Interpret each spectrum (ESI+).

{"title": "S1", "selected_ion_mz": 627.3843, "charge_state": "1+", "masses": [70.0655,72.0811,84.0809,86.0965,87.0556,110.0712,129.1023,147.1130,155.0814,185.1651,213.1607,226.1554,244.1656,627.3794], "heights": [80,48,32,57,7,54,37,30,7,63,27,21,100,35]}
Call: Ion C28H51N8O8+, likely [M+H]+ of C28H50N8O8; structure open. Confidence 0.79. Elutes at 0.5 min.
Annotated peaks: 70.0655 C4H8N+; 72.0811 C4H10N+; 84.0809 C5H10N+; 86.0965 C5H12N+; 87.0556 C3H7N2O+; 110.0712 C5H8N3+; 147.1130 C6H15N2O2+; 155.0814 C7H11N2O2+; 185.1651 C10H21N2O+; 213.1607 C11H21N2O2+; 226.1554 C11H20N3O2+; 244.1656 C11H22N3O3+; 627.3794 C28H51N8O8+ (precursor)

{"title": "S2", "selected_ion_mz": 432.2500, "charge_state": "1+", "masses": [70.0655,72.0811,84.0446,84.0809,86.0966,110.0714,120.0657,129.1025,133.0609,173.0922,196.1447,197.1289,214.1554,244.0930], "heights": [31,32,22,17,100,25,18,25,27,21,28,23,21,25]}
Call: Tentative formulas, best first: C23H34N3O5+ (score 0.60, explains 100%). Top candidate: [M+H]+ of C23H33N3O5. Assuming C23H34N3O5+: peaks explained: 244.0930 C9H14N3O5+, 214.1554 C10H20N3O2+, 197.1289 C10H17N2O2+, 196.1447 C10H18N3O+, 173.0922 C7H13N2O3+, 133.0609 C4H9N2O3+, 120.0657 C4H10NO3+, 110.0714 C5H8N3+, 86.0966 C5H12N+, 84.0809 C5H10N+, 84.0446 C4H6NO+, 72.0811 C4H10N+, 70.0655 C4H8N+. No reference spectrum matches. Elutes at 0.5 min.

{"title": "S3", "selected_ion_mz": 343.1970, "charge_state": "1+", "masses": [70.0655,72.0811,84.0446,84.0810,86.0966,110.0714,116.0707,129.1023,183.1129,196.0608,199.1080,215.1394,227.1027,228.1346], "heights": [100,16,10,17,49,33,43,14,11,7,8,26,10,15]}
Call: [M+H]+ of C15H26N4O5; a weak lead is Leu-Asn-Pro, CC(C)CC(N)C(=O)NC(CC(N)=O)C(=O)N1CCCC1C(=O)O or something close to it. Confidence 0.52. Elutes at 0.6 min.
Annotated peaks: 70.0655 C4H8N+; 72.0811 C4H10N+; 84.0446 C4H6NO+; 84.0810 C5H10N+; 86.0966 C5H12N+; 110.0714 C5H8N3+; 116.0707 C5H10NO2+; 183.1129 C9H15N2O2+; 196.0608 C9H10NO4+; 199.1080 C9H15N2O3+; 215.1394 C10H19N2O3+; 227.1027 C10H15N2O4+; 228.1346 C10H18N3O3+
Candidates for C15H26N4O5 [M+H]+, with the chance of each: Leu-Asn-Pro, CC(C)CC(N)C(=O)NC(CC(N)=O)C(=O)N1CCCC1C(=O)O 38%; Ile-Asn-Pro, CCC(C)C(N)C(=O)NC(CC(N)=O)C(=O)N1CCCC1C(=O)O 7%; something else 55%

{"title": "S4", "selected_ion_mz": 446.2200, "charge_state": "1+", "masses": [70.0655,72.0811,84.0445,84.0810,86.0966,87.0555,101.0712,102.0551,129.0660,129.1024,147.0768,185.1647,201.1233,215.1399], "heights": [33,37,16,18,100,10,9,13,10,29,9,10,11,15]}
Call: Low-mass fragments fit 147.0768 C5H11N2O3+, 129.0660 C5H9N2O2+, 102.0551 C4H8NO2+, 101.0712 C4H9N2O+, 87.0555 C3H7N2O+, 86.0966 C5H12N+, 84.0810 C5H10N+, 84.0445 C4H6NO+, 72.0811 C4H10N+, 70.0655 C4H8N+. Commonly read as 86.0966 (leucine or isoleucine immonium), 84.0810 (lysine or pipecolate immonium), 84.0445 (glutamate or glutamine fragment), though other structures fit. No confident formula. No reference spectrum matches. Elutes at 0.6 min.

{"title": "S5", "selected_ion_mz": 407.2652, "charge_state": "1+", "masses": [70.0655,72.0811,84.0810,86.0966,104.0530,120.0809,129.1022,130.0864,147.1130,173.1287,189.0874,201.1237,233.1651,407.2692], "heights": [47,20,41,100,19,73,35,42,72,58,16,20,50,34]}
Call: [M+H]+ of C21H34N4O4; a weak lead is FIK, CCC(C)C(NC(=O)C(N)Cc1ccccc1)C(=O)NC(CCCCN)C(=O)O or something close to it. Likely class: Polypeptides. Confidence 0.53. Elutes at 0.6 min.
Annotated peaks: 70.0655 C4H8N+; 72.0811 C4H10N+; 84.0810 C5H10N+; 86.0966 C5H12N+; 120.0809 C8H10N+; 130.0864 C6H12NO2+; 147.1130 C6H15N2O2+; 173.1287 C8H17N2O2+; 189.0874 C7H13N2O4+; 201.1237 C9H17N2O3+; 233.1651 C14H21N2O+; 407.2692 C21H35N4O4+ (precursor)
Candidates for C21H34N4O4 [M+H]+, with the chance of each: phenylalanylleucyllysine, CC(C)CC(NC(=O)C(N)Cc1ccccc1)C(=O)NC(CCCCN)C(=O)O 19%; FIK, CCC(C)C(NC(=O)C(N)Cc1ccccc1)C(=O)NC(CCCCN)C(=O)O 13%; leucylphenylalanyllysine, CC(C)CC(N)C(=O)NC(Cc1ccccc1)C(=O)NC(CCCCN)C(=O)O 3%; something else 65%

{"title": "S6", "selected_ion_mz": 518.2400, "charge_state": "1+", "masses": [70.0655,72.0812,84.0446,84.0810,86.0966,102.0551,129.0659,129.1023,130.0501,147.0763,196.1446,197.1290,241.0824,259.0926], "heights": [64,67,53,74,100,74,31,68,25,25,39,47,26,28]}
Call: Low-mass fragments fit 147.0763 C5H11N2O3+, 130.0501 C5H8NO3+, 129.0659 C5H9N2O2+, 102.0551 C4H8NO2+, 86.0966 C5H12N+, 84.0810 C5H10N+, 84.0446 C4H6NO+, 72.0812 C4H10N+, 70.0655 C4H8N+. Commonly read as 86.0966 (leucine or isoleucine immonium), 84.0810 (lysine or pipecolate immonium), 84.0446 (glutamate or glutamine fragment), though other structures fit. No confident formula. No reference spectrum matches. Elutes at 0.6 min.

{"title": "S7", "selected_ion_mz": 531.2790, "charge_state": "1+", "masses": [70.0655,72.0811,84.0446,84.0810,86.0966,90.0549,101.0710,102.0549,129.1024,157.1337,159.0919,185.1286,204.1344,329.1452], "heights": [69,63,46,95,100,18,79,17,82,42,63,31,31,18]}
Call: Low-mass fragments fit 159.0919 C10H11N2+, 157.1337 C8H17N2O+, 102.0549 C4H8NO2+, 101.0710 C4H9N2O+, 90.0549 C3H8NO2+, 86.0966 C5H12N+, 84.0810 C5H10N+, 84.0446 C4H6NO+, 72.0811 C4H10N+, 70.0655 C4H8N+. Commonly read as 159.0919 (tryptophan immonium), 86.0966 (leucine or isoleucine immonium), 84.0810 (lysine or pipecolate immonium), though other structures fit. No confident formula. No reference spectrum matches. Elutes at 0.6 min.

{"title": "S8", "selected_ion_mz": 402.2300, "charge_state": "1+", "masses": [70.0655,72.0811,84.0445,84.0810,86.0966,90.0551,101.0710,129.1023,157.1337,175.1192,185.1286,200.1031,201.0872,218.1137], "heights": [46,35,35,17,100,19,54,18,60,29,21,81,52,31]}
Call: Low-mass fragments fit 157.1337 C8H17N2O+, 101.0710 C4H9N2O+, 90.0551 C3H8NO2+, 86.0966 C5H12N+, 84.0810 C5H10N+, 84.0445 C4H6NO+, 72.0811 C4H10N+, 70.0655 C4H8N+. Commonly read as 86.0966 (leucine or isoleucine immonium), 84.0810 (lysine or pipecolate immonium), 84.0445 (glutamate or glutamine fragment), though other structures fit. No confident formula. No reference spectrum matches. Elutes at 0.6 min.

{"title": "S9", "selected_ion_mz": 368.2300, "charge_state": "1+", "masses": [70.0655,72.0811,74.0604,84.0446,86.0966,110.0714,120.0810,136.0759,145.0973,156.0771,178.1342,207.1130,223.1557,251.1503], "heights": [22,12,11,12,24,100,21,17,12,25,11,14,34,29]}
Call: [M+H]+ of C17H29N5O4; a weak lead is CC(C)CC(N)C(=O)NC(Cc1cnc[nH]1)C(=O)NC(C(=O)O)C(C)C or something close to it. Confidence 0.51. Elutes at 0.6 min.
Annotated peaks: 70.0655 C4H8N+; 72.0811 C4H10N+; 74.0604 C3H8NO+; 84.0446 C4H6NO+; 86.0966 C5H12N+; 110.0714 C5H8N3+; 120.0810 C8H10N+; 136.0759 C8H10NO+; 145.0973 C6H13N2O2+; 156.0771 C6H10N3O2+; 178.1342 C10H16N3+; 207.1130 C11H15N2O2+; 223.1557 C11H19N4O+; 251.1503 C12H19N4O2+

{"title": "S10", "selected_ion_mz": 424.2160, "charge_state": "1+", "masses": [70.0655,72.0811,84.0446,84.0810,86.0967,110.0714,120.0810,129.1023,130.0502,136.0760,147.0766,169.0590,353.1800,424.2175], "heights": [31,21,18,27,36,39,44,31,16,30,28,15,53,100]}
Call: Ion C17H31N5NaO6+, likely [M+Na]+ of C17H31N5O6; structure open. Likely class: Polypeptides. This scan alone may not settle the call. Confidence 0.92. Elutes at 0.6 min.
Annotated peaks: 70.0655 C4H8N+; 72.0811 C4H10N+; 84.0446 C4H6NO+; 84.0810 C5H10N+; 86.0967 C5H12N+; 110.0714 C5H8N3+; 120.0810 C8H10N+; 130.0502 C5H8NO3+; 136.0760 C8H10NO+; 147.0766 C5H11N2O3+; 169.0590 C5H10N2NaO3+; 353.1800 C14H26N4NaO5+ (loss of C3H5NO); 424.2175 C17H31N5NaO6+ (precursor)
Candidates for C17H31N5O6 [M+Na]+, with the chance of each: CCC(C)C(NC(=O)C(C)NC(=O)C(N)CCC(N)=O)C(=O)NC(C)C(=O)O (in silico) 12%; CC(C)CC(NC(=O)C(C)NC(=O)C(N)CCC(N)=O)C(=O)NC(C)C(=O)O (in silico) 4%; something else 84%

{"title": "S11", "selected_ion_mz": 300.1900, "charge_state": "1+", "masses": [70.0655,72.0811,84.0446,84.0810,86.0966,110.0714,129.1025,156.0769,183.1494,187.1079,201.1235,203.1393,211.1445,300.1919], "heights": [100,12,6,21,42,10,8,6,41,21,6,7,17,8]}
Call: Ion C14H26N3O4+, likely [M+H]+ of C14H25N3O4; structure open. Confidence 0.95. Elutes at 0.6 min.
Annotated peaks: 70.0655 C4H8N+; 72.0811 C4H10N+; 84.0446 C4H6NO+; 84.0810 C5H10N+; 86.0966 C5H12N+; 110.0714 C5H8N3+; 156.0769 C6H10N3O2+; 183.1494 C10H19N2O+; 187.1079 C8H15N2O3+; 201.1235 C9H17N2O3+ (loss of C5H9NO); 203.1393 C9H19N2O3+ (loss of C5H7NO); 211.1445 C11H19N2O2+ (loss of C3H7NO2); 300.1919 C14H26N3O4+ (precursor)
Candidates for C14H25N3O4 [M+H]+, with the chance of each: Ile-Pro-Ala, CCC(C)C(N)C(=O)N1CCCC1C(=O)NC(C)C(=O)O 16%; Leu-Pro-Ala, CC(C)CC(N)C(=O)N1CCCC1C(=O)NC(C)C(=O)O 11%; something else 73%

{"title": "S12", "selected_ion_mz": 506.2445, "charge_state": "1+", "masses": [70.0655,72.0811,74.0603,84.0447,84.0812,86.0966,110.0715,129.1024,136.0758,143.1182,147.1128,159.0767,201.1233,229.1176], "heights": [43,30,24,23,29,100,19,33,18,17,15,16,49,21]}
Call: Ion formula probably C20H36N5O10+. Confidence 0.65. Elutes at 0.6 min.
Annotated peaks: 70.0655 C4H8N+; 72.0811 C4H10N+; 74.0603 C3H8NO+; 84.0447 C4H6NO+; 84.0812 C5H10N+; 86.0966 C5H12N+; 110.0715 C5H8N3+; 136.0758 C8H10NO+; 143.1182 C7H15N2O+; 147.1128 C6H15N2O2+; 159.0767 C6H11N2O3+; 201.1233 C9H17N2O3+

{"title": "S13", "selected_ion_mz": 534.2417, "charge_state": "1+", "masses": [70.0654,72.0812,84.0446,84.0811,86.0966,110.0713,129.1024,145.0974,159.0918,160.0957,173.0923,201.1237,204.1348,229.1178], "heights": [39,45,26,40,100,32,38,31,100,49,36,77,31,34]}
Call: Ion formula probably C21H36N5O11+. Confidence 0.65. Elutes at 0.6 min.
Annotated peaks: 70.0654 C4H8N+; 72.0812 C4H10N+; 84.0446 C4H6NO+; 84.0811 C5H10N+; 86.0966 C5H12N+; 110.0713 C5H8N3+; 145.0974 C6H13N2O2+; 159.0918 C10H11N2+; 173.0923 C7H13N2O3+; 201.1237 C9H17N2O3+; 204.1348 C8H18N3O3+; 229.1178 C10H17N2O4+

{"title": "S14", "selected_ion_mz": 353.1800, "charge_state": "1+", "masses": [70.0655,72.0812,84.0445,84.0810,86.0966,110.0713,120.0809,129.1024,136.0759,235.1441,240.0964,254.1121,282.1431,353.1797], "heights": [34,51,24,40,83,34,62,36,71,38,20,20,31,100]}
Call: Low-mass fragments fit 136.0759 C8H10NO+, 120.0809 C8H10N+, 110.0713 C5H8N3+, 86.0966 C5H12N+, 84.0810 C5H10N+, 84.0445 C4H6NO+, 72.0812 C4H10N+, 70.0655 C4H8N+. Commonly read as 136.0759 (tyrosine immonium), 120.0809 (phenylalanine immonium), 110.0713 (histidine immonium), though other structures fit. No confident formula. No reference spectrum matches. Elutes at 0.6 min.

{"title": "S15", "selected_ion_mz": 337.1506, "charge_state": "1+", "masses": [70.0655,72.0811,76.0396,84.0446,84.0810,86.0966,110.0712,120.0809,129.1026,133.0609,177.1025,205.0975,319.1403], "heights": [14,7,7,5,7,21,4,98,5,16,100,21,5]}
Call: [M+H]+ of C15H20N4O5; a weak lead is NCC(=O)NC(Cc1ccccc1)C(=O)NCC(=O)NCC(=O)O or something close to it. Likely class: Polypeptides. Confidence 0.52. Elutes at 0.6 min.
Annotated peaks: 70.0655 C4H8N+; 72.0811 C4H10N+; 76.0396 C2H6NO2+; 84.0446 C4H6NO+; 84.0810 C5H10N+; 86.0966 C5H12N+; 110.0712 C5H8N3+; 120.0809 C8H10N+; 133.0609 C4H9N2O3+; 177.1025 C10H13N2O+; 205.0975 C11H13N2O2+; 319.1403 C15H19N4O4+ (loss of H2O)
Candidates for C15H20N4O5 [M+H]+, with the chance of each: NCC(=O)NC(Cc1ccccc1)C(=O)NCC(=O)NCC(=O)O 52%; something else 48%

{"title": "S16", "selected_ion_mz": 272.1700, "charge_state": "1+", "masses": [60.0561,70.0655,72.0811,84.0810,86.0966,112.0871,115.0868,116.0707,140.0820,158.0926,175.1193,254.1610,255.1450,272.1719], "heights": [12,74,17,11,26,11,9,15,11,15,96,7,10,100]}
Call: Losses from the precursor: NH3 to 255.1450. Low-mass fragments fit 158.0926 C6H12N3O2+, 140.0820 C6H10N3O+, 115.0868 C5H11N2O+, 112.0871 C5H10N3+, 86.0966 C5H12N+, 84.0810 C5H10N+, 72.0811 C4H10N+, 70.0655 C4H8N+. Commonly read as 86.0966 (leucine or isoleucine immonium), 70.0655 (proline immonium), though other structures fit. No confident formula. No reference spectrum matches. Elutes at 0.6 min.

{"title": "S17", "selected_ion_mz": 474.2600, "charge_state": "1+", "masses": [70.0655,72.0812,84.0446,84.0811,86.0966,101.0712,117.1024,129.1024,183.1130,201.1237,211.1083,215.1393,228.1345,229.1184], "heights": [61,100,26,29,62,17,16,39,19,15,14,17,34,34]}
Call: Low-mass fragments fit 117.1024 C5H13N2O+, 101.0712 C4H9N2O+, 86.0966 C5H12N+, 84.0811 C5H10N+, 84.0446 C4H6NO+, 72.0812 C4H10N+, 70.0655 C4H8N+. Commonly read as 86.0966 (leucine or isoleucine immonium), 84.0811 (lysine or pipecolate immonium), 84.0446 (glutamate or glutamine fragment), though other structures fit. Tentative formulas, best first: C25H36N3O6+ (score 0.42, explains 100%). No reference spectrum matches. Elutes at 0.7 min.

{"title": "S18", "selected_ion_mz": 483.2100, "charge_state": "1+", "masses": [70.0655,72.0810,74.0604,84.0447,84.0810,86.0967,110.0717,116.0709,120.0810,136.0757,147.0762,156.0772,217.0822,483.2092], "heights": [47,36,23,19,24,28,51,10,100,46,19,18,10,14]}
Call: Ion C21H31N4O9+, likely [M+H]+ of C21H30N4O9; structure open. Confidence 0.87. Elutes at 0.7 min.
Annotated peaks: 70.0655 C4H8N+; 72.0810 C4H10N+; 74.0604 C3H8NO+; 84.0447 C4H6NO+; 84.0810 C5H10N+; 86.0967 C5H12N+; 110.0717 C5H8N3+; 116.0709 C5H10NO2+; 120.0810 C8H10N+; 136.0757 C8H10NO+; 147.0762 C5H11N2O3+; 156.0772 C6H10N3O2+; 217.0822 C8H13N2O5+; 483.2092 C21H31N4O9+ (precursor)
Candidates for C21H30N4O9 [M+H]+, with the chance of each: CC(O)C(NC(=O)C(CCC(=O)O)NC(=O)C(N)Cc1ccccc1)C(=O)NC(CO)C(=O)O (in silico) 9%; CC(O)C(NC(=O)C(N)Cc1ccccc1)C(=O)NC(CCC(=O)O)C(=O)NC(CO)C(=O)O (in silico) 5%; something else 86%

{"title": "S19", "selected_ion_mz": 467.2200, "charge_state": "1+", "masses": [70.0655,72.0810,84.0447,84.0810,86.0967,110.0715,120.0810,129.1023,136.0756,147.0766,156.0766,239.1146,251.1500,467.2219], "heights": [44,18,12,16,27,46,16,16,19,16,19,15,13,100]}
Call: Low-mass fragments fit 156.0766 C6H10N3O2+, 147.0766 C5H11N2O3+, 120.0810 C8H10N+, 110.0715 C5H8N3+, 86.0967 C5H12N+, 84.0810 C5H10N+, 84.0447 C4H6NO+, 72.0810 C4H10N+, 70.0655 C4H8N+. Commonly read as 120.0810 (phenylalanine immonium), 110.0715 (histidine immonium), 86.0967 (leucine or isoleucine immonium), though other structures fit. No confident formula. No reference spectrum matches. Elutes at 0.7 min.

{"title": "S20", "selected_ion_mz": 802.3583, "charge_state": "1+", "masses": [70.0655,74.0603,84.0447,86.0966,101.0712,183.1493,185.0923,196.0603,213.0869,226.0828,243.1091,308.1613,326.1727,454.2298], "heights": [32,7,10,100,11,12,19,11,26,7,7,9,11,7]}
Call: Ion C32H52N9O15+, likely [M+H]+ of C32H51N9O15; structure open. Confidence 0.76. Elutes at 0.7 min.
Annotated peaks: 70.0655 C4H8N+; 74.0603 C3H8NO+; 84.0447 C4H6NO+; 86.0966 C5H12N+; 101.0712 C4H9N2O+; 183.1493 C10H19N2O+; 185.0923 C8H13N2O3+; 196.0603 C9H10NO4+; 213.0869 C9H13N2O4+; 243.1091 C9H15N4O4+
Candidates for C32H51N9O15 [M+H]+, with the chance of each: CCC(C)C(NC(=O)C1CCCN1C(=O)C(N)CC(=O)O)C(=O)NC(CCC(N)=O)C(=O)NC(CC(N)=O)C(=O)NC(C(=O)NC(CC(=O)O)C(=O)O)C(C)O (in silico) 17%; something else 83%

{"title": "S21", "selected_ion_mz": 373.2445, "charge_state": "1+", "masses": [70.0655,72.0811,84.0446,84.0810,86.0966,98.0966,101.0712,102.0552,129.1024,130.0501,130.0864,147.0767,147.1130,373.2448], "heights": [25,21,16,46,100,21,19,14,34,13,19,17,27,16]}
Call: [M+H]+ of C17H32N4O5; a weak lead is Ile-Ile-Gln, CCC(C)C(N)C(=O)NC(C(=O)NC(CCC(N)=O)C(=O)O)C(C)CC or something close to it. Confidence 0.52. Elutes at 0.7 min.
Annotated peaks: 70.0655 C4H8N+; 72.0811 C4H10N+; 84.0446 C4H6NO+; 84.0810 C5H10N+; 86.0966 C5H12N+; 98.0966 C6H12N+; 101.0712 C4H9N2O+; 102.0552 C4H8NO2+; 130.0501 C5H8NO3+; 130.0864 C6H12NO2+; 147.0767 C5H11N2O3+; 147.1130 C6H15N2O2+; 373.2448 C17H33N4O5+ (precursor)
Candidates for C17H32N4O5 [M+H]+, with the chance of each: Ile-Ile-Gln, CCC(C)C(N)C(=O)NC(C(=O)NC(CCC(N)=O)C(=O)O)C(C)CC 16%; Ile-Leu-Gln, CCC(C)C(N)C(=O)NC(CC(C)C)C(=O)NC(CCC(N)=O)C(=O)O 5%; Leu-Ile-Gln, CCC(C)C(NC(=O)C(N)CC(C)C)C(=O)NC(CCC(N)=O)C(=O)O 4%; Leu-Leu-Gln, CC(C)CC(N)C(=O)NC(CC(C)C)C(=O)NC(CCC(N)=O)C(=O)O 4%; something else 71%

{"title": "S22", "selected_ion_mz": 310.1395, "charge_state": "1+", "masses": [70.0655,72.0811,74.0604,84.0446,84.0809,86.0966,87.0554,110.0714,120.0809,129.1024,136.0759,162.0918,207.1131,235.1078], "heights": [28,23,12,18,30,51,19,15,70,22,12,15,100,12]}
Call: [M+H]+ of C14H19N3O5; probably Ser-Phe-Gly, NC(CO)C(=O)NC(Cc1ccccc1)C(=O)NCC(=O)O or a near isomer. Likely class: Polypeptides. Confidence 0.72. Elutes at 0.7 min.
Annotated peaks: 70.0655 C4H8N+; 72.0811 C4H10N+; 74.0604 C3H8NO+; 84.0446 C4H6NO+; 84.0809 C5H10N+; 86.0966 C5H12N+; 87.0554 C3H7N2O+; 110.0714 C5H8N3+; 120.0809 C8H10N+; 136.0759 C8H10NO+; 162.0918 C10H12NO+; 207.1131 C11H15N2O2+; 235.1078 C12H15N2O3+ (loss of C2H5NO2)
Candidates for C14H19N3O5 [M+H]+, with the chance of each: Ser-Phe-Gly, NC(CO)C(=O)NC(Cc1ccccc1)C(=O)NCC(=O)O 72%; something else 28%

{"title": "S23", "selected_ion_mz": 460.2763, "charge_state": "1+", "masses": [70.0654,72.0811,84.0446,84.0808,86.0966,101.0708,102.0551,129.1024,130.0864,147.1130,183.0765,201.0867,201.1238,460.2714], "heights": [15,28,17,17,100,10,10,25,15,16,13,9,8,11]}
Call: Ion C20H38N5O7+, likely [M+H]+ of C20H37N5O7; structure open. This scan alone may not settle the call. Confidence 0.82. Elutes at 0.7 min.
Annotated peaks: 70.0654 C4H8N+; 72.0811 C4H10N+; 84.0446 C4H6NO+; 84.0808 C5H10N+; 86.0966 C5H12N+; 101.0708 C4H9N2O+; 102.0551 C4H8NO2+; 130.0864 C6H12NO2+; 147.1130 C6H15N2O2+; 183.0765 C8H11N2O3+; 201.0867 C8H13N2O4+; 201.1238 C9H17N2O3+

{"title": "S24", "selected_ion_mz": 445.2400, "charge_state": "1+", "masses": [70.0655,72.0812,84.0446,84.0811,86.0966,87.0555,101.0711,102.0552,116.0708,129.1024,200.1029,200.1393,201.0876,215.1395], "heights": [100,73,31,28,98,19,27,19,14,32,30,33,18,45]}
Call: Low-mass fragments fit 116.0708 C5H10NO2+, 102.0552 C4H8NO2+, 101.0711 C4H9N2O+, 87.0555 C3H7N2O+, 86.0966 C5H12N+, 84.0811 C5H10N+, 84.0446 C4H6NO+, 72.0812 C4H10N+, 70.0655 C4H8N+. Commonly read as 86.0966 (leucine or isoleucine immonium), 84.0811 (lysine or pipecolate immonium), 84.0446 (glutamate or glutamine fragment), though other structures fit. No confident formula. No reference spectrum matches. Elutes at 0.7 min.

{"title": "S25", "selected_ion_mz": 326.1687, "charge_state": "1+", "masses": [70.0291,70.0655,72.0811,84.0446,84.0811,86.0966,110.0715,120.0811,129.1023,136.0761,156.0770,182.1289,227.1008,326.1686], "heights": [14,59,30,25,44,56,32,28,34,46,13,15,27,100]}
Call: Ion formula probably C13H25N3NaO5+. Confidence 0.80. Elutes at 0.7 min.
Annotated peaks: 70.0291 C3H4NO+; 70.0655 C4H8N+; 72.0811 C4H10N+; 84.0446 C4H6NO+; 84.0811 C5H10N+; 86.0966 C5H12N+; 110.0715 C5H8N3+; 120.0811 C8H10N+; 136.0761 C8H10NO+; 156.0770 C6H10N3O2+; 182.1289 C9H16N3O+; 227.1008 C8H16N2NaO4+ (loss of C5H9NO); 326.1686 C13H25N3NaO5+ (precursor)

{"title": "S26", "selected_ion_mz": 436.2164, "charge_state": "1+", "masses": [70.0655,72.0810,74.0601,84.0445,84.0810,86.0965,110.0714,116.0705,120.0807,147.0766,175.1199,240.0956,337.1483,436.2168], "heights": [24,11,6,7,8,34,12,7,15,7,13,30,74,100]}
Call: Ion C18H31N5NaO6+, likely [M+Na]+ of C18H31N5O6; structure open. Confidence 0.76. Elutes at 0.7 min.
Annotated peaks: 70.0655 C4H8N+; 72.0810 C4H10N+; 74.0601 C3H8NO+; 84.0445 C4H6NO+; 84.0810 C5H10N+; 86.0965 C5H12N+; 110.0714 C5H8N3+; 116.0705 C5H10NO2+; 120.0807 C8H10N+; 147.0766 C5H11N2O3+; 240.0956 C8H15N3NaO4+; 337.1483 C13H22N4NaO5+ (loss of C5H9NO); 436.2168 C18H31N5NaO6+ (precursor)

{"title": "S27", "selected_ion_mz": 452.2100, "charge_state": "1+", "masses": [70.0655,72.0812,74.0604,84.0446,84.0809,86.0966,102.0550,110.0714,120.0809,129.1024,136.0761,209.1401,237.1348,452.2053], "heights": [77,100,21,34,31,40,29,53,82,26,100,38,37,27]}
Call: Ion formula probably C23H34NO6S+. This spectrum alone may not be enough to confirm it. Confidence 0.61. Elutes at 0.7 min.
Annotated peaks: 70.0655 C4H8N+; 72.0812 C4H10N+; 74.0604 C3H8NO+; 84.0446 C4H6NO+; 84.0809 C5H10N+; 86.0966 C5H12N+; 102.0550 C4H8NO2+; 120.0809 C8H10N+; 136.0761 C8H10NO+; 237.1348 C10H21O6+; 452.2053 C23H34NO6S+ (precursor)

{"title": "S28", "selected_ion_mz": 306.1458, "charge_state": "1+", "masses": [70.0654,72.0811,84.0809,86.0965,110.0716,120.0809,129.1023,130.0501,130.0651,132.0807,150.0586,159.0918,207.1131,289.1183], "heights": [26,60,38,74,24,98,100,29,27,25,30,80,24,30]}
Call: Ion formula probably C15H20N3O4+. Confidence 0.64. Elutes at 0.7 min.
Annotated peaks: 70.0654 C4H8N+; 72.0811 C4H10N+; 84.0809 C5H10N+; 86.0965 C5H12N+; 110.0716 C5H8N3+; 120.0809 C8H10N+; 130.0501 C5H8NO3+; 130.0651 C9H8N+; 132.0807 C9H10N+; 159.0918 C10H11N2+; 207.1131 C11H15N2O2+ (loss of C4H5NO2); 289.1183 C15H17N2O4+ (loss of NH3)

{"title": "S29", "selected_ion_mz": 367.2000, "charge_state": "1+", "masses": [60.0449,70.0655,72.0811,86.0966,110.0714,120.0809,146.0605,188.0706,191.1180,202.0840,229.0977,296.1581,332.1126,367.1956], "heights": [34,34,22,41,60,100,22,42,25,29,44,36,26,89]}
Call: Low-mass fragments fit 120.0809 C8H10N+, 110.0714 C5H8N3+, 86.0966 C5H12N+, 72.0811 C4H10N+, 70.0655 C4H8N+, 60.0449 C2H6NO+. Commonly read as 120.0809 (phenylalanine immonium), 110.0714 (histidine immonium), 86.0966 (leucine or isoleucine immonium), though other structures fit. No confident formula. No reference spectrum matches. Elutes at 0.8 min.

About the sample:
Source: Mus musculus
Instrument: Q Exactive
Extract: methanol-water (1:1)
Method: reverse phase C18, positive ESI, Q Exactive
Material: duodenum
Project: ABX 3D Mouse Plates 1-16
